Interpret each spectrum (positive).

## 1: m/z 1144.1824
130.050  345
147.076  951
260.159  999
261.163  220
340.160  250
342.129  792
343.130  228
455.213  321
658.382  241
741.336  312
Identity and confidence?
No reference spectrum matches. Formula: undetermined. Fragments with one fitting formula: 147.076 C5H11N2O3+, 130.050 C5H8NO3+. Observed at 297 s.

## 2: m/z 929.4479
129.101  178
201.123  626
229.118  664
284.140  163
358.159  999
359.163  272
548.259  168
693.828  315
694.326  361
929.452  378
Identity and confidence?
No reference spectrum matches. Formula: undetermined. Observed at 304 s.

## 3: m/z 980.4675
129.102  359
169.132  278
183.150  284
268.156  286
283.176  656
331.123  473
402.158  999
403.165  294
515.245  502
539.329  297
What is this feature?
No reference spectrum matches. Formula: undetermined. Observed at 309 s.

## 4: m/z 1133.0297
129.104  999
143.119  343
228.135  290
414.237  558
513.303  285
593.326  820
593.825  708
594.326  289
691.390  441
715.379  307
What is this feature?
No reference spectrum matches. Formula: undetermined. Observed at 324 s.

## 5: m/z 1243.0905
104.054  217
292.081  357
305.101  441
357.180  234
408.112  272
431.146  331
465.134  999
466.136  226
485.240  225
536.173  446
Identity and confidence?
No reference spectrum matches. Formula: undetermined. Observed at 325 s.

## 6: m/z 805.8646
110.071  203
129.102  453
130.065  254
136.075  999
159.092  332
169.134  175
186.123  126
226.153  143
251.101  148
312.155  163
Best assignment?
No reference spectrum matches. Formula: undetermined. Fragments with one fitting formula: 169.134 C9H17N2O+, 130.065 C9H8N+. Often a marker: 130.065 (indole methylene); isomers are possible. Observed at 326 s.

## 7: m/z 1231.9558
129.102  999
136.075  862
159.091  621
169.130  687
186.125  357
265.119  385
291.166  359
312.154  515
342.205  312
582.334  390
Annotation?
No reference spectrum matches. Formula: undetermined. Fragments with one fitting formula: 159.091 C10H11N2+. Often a marker: 159.091 (tryptophan immonium); isomers are possible. Observed at 327 s.

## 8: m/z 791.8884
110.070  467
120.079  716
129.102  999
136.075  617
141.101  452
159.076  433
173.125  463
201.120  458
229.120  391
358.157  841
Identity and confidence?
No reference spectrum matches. Formula: undetermined. Fragments with one fitting formula: 159.076 C6H11N2O3+, 110.070 C5H8N3+. Often a marker: 110.070 (histidine immonium); isomers are possible. Observed at 331 s.

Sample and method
Organism or sample type: Homo sapiens
Mass spectrometer: maXis
Method: aqueous extract, maXis
Material: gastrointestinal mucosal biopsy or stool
Dataset: Human dataset
Keywords: Human, Gastrointestinal tract
